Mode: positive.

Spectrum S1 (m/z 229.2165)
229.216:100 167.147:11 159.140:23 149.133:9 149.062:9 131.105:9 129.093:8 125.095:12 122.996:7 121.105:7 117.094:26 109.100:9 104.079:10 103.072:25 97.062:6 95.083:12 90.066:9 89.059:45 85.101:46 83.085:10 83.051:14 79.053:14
Composition C14H29O2+; not identified further. A better scan would help confirm this. tR 6.4 min.

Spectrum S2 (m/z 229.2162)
229.215:100[precursor] 200.972:8 164.133:8 145.120:6 144.844:8 137.962:6 137.136:6 126.980:6 117.091:17[C6H13O2+] 111.116:9[C8H15+] 107.077:8 103.075:25[C5H11O2+] 101.060:11[C5H9O2+] 97.101:11[C7H13+] 96.086:6 90.052:6 89.059:49 85.101:35[C6H13+] 85.064:7[C5H9O+] 83.051:10 81.067:9 77.039:9
C14H29O2+; most likely C14H28O2 as [M+H]+. No structure assigned. Class: Fatty Acyls. Confidence 0.87. tR 6.5 min.
Candidates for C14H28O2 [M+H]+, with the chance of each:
- Ethyl dodecanoate, CCCCCCCCCCCC(=O)OCC, p=25%
- Dodecyl acetate, CCCCCCCCCCCCOC(C)=O, p=9%
- Methyl tridecanoate, CCCCCCCCCCCCC(=O)OC, p=6%
- 7,11-dimethyldodecanoic acid, CC(C)CCCC(C)CCCCCC(=O)O, p=5%
- Myristic acid, CCCCCCCCCCCCCC(=O)O, p=4%
- other, p=51%

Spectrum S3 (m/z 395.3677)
395.368:100[precursor] 275.276:12 187.149:16 161.132:12[C12H17+] 159.118:42 157.101:18[C12H13+] 147.117:32[C11H15+] 145.102:43[C11H13+] 133.102:11[C10H13+] 133.084:10 129.069:12[C10H9+] 121.101:15[C9H13+] 119.087:12 109.101:24[C8H13+] 105.069:24[C8H9+] 95.085:31[C7H11+] 93.071:11 91.054:11[C7H7+] 89.060:21 85.101:15[C6H13+] 83.084:13 81.070:49[C6H9+]
Best ion formula, uncertain: C29H47+. Class: Steroids and steroid derivatives. Confidence 0.88. tR 6.5 min.
Candidates, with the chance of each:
- Ikshusterol, CCC(CCC(C)C1CCC2C3C(O)C=C4CC(O)CCC4(C)C3CCC12C)C(C)C as [M+H-2H2O]+, p=19%
- Stigmast-4-ene-3,6-diol, CCC(CCC(C)C1CCC2C3CC(O)C4=CC(O)CCC4(C)C3CCC12C)C(C)C as [M+H-2H2O]+, p=4%
- CCC(CCC(C)C1CCC2C3C=CC4=CC=CCC4(C)C3CCC12C)C(C)C as [M+H]+, p=4%
- other, p=73%

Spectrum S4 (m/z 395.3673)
395.368:100[precursor] 255.210:7[C19H27+] 213.164:8 199.148:6[C15H19+] 195.121:6 173.132:9[C13H17+] 159.117:26[C12H15+] 147.117:16 145.101:32[C11H13+] 133.101:17[C10H13+] 131.086:9[C10H11+] 119.085:7[C9H11+] 117.068:7 111.116:8[C8H15+] 109.101:8[C8H13+] 107.086:6[C8H11+] 105.068:6 95.085:12[C7H11+] 91.054:7[C7H7+] 89.060:6 85.102:9[C6H13+] 81.069:24[C6H9+]
Best ion formula, uncertain: C29H47+. Class: Steroids and steroid derivatives. Confidence 0.88. tR 6.5 min.
Candidates, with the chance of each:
- Ikshusterol, CCC(CCC(C)C1CCC2C3C(O)C=C4CC(O)CCC4(C)C3CCC12C)C(C)C as [M+H-2H2O]+, p=19%
- Stigmast-4-ene-3,6-diol, CCC(CCC(C)C1CCC2C3CC(O)C4=CC(O)CCC4(C)C3CCC12C)C(C)C as [M+H-2H2O]+, p=4%
- CCC(CCC(C)C1CCC2C3C=CC4=CC=CCC4(C)C3CCC12C)C(C)C as [M+H]+, p=4%
- other, p=73%

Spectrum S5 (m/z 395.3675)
395.368:100[precursor] 255.212:9 241.198:6 213.165:6 195.122:7 187.147:5[C14H19+] 173.135:7 161.132:7[C12H17+] 159.117:26[C12H15+] 147.117:17[C11H15+] 145.101:30[C11H13+] 133.101:13[C10H13+] 131.085:9[C10H11+] 119.085:7[C9H11+] 117.070:5[C9H9+] 111.117:7[C8H15+] 107.086:6[C8H11+] 105.071:13 95.084:12[C7H11+] 93.068:5 85.101:11[C6H13+] 81.070:27[C6H9+]
Best ion formula, uncertain: C29H47+. Class: Steroids and steroid derivatives. Confidence 0.88. tR 6.5 min.
Candidates, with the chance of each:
- Ikshusterol, CCC(CCC(C)C1CCC2C3C(O)C=C4CC(O)CCC4(C)C3CCC12C)C(C)C as [M+H-2H2O]+, p=19%
- Stigmast-4-ene-3,6-diol, CCC(CCC(C)C1CCC2C3CC(O)C4=CC(O)CCC4(C)C3CCC12C)C(C)C as [M+H-2H2O]+, p=4%
- CCC(CCC(C)C1CCC2C3C=CC4=CC=CCC4(C)C3CCC12C)C(C)C as [M+H]+, p=4%
- other, p=73%

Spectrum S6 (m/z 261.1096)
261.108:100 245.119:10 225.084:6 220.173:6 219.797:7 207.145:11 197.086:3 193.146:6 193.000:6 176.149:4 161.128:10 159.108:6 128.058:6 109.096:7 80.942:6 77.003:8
Best ion formula, uncertain: C13H18NaO4+. A better scan would help confirm this. tR 6.5 min.

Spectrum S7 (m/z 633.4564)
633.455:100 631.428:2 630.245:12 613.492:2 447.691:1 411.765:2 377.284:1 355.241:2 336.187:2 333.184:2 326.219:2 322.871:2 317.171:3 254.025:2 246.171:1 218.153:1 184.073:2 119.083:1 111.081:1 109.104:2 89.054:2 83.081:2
No confident match or formula. tR 6.6 min.

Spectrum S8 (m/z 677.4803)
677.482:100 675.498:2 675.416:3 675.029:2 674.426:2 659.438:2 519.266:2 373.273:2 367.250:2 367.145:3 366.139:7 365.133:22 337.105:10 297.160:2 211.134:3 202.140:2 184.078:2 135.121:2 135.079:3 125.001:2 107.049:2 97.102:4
Fragments with one fitting formula: 107.049 C7H7O+. tR 6.6 min.

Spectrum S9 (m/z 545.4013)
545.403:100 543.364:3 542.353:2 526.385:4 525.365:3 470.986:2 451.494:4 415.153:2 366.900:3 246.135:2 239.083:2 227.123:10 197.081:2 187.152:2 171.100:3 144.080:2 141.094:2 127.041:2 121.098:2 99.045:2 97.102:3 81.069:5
Fragments with one fitting formula: 144.080 C10H10N+, 97.102 C7H13+. tR 6.6 min.

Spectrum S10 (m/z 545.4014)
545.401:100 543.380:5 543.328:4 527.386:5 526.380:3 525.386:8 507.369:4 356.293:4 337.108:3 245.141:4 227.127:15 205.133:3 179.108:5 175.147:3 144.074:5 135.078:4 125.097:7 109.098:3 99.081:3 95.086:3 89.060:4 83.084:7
Fragments with one fitting formula: 89.060 C4H9O2+. tR 6.6 min.

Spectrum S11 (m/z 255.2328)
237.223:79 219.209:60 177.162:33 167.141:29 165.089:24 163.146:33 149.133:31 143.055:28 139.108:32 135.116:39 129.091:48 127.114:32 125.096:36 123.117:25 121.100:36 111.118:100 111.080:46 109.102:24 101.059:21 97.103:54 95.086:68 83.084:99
Composition C16H31O2+; not identified further. A better scan would help confirm this. tR 6.7 min.

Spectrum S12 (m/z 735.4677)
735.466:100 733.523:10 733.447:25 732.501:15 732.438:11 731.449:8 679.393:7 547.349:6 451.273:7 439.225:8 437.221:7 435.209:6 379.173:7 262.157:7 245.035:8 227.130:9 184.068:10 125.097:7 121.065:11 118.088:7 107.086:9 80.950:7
Fragments with one fitting formula: 121.065 C8H9O+. tR 6.7 min.

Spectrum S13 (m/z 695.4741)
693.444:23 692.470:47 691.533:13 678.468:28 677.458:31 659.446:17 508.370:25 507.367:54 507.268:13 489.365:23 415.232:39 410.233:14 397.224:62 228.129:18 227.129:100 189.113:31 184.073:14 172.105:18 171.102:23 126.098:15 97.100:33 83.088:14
Fragments with one fitting formula: 171.102 C9H15O3+. tR 6.7 min.

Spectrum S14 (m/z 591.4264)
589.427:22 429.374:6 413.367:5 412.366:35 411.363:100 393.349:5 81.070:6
C35H59O7+; most likely C35H58O7 as [M+H]+. No structure assigned. tR 6.7 min.

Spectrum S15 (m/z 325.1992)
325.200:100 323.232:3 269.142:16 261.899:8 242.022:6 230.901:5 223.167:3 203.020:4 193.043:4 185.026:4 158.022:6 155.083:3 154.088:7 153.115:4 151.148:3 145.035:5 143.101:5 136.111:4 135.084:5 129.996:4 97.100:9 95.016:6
Fragments with one fitting formula: 151.148 C11H19+, 136.111 C9H14N+, 97.100 C7H13+. tR 6.7 min.

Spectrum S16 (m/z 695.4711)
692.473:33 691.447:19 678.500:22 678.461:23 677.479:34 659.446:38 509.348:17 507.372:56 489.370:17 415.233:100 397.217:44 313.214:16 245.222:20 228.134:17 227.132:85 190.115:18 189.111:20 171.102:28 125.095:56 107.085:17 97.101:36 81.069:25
Fragments with one fitting formula: 107.085 C8H11+, 97.101 C7H13+. tR 6.7 min.

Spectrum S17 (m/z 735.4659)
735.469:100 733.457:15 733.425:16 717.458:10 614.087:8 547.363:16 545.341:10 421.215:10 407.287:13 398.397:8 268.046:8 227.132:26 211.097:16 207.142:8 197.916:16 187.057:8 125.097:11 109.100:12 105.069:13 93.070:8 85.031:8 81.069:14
Fragments with one fitting formula: 105.069 C8H9+, 93.070 C7H9+, 81.069 C6H9+. tR 6.7 min.

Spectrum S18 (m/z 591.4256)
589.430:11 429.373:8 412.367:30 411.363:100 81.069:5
C35H59O7+; most likely C35H58O7 as [M+H]+. No structure assigned. tR 6.7 min.

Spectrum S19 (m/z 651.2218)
649.432:11 648.462:6 647.416:4 546.170:5 411.363:6 371.743:5 338.111:11 338.087:6 337.106:100[C20H17O5+] 279.057:5 205.108:4 200.105:4 192.846:4 105.038:5 97.105:4 93.069:4[C7H9+] 80.023:5
Best ion formula, uncertain: C36H36NaO10+. A better scan would help confirm this. Confidence 0.81. tR 6.7 min.

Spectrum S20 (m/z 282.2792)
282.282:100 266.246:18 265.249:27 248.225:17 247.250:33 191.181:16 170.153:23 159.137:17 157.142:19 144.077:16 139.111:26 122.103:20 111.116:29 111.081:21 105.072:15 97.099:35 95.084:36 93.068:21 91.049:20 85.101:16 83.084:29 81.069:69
Fragments with one fitting formula: 111.116 C8H15+, 85.101 C6H13+. tR 6.7 min.

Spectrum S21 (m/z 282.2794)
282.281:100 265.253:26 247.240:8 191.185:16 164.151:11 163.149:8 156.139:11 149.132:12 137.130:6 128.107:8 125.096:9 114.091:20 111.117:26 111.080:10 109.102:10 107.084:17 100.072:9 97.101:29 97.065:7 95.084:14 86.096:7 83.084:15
Mass differences fit NH3 to 265.253. Fragments with one fitting formula: 128.107 C7H14NO+, 125.096 C8H13O+, 114.091 C6H12NO+, 111.117 C8H15+, 111.080 C7H11O+, 97.101 C7H13+, 97.065 C6H9O+, 86.096 C5H12N+. tR 6.8 min.

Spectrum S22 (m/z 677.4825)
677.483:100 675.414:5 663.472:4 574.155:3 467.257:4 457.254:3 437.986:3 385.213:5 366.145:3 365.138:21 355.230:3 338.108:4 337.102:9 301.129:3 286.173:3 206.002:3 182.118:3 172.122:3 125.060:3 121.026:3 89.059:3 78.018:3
Fragments with one fitting formula: 125.060 C7H9O2+. tR 6.8 min.

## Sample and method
Sample origin: Homo sapiens
Mass spectrometer: maXis
This injection: extract: 90% EtOH; material: stool; treatment: antibiotic use within <1 month; clinical group: born by C-section
Title: CMI - UVA Fecal Metabolomics Longitudinal Dataset
MassIVE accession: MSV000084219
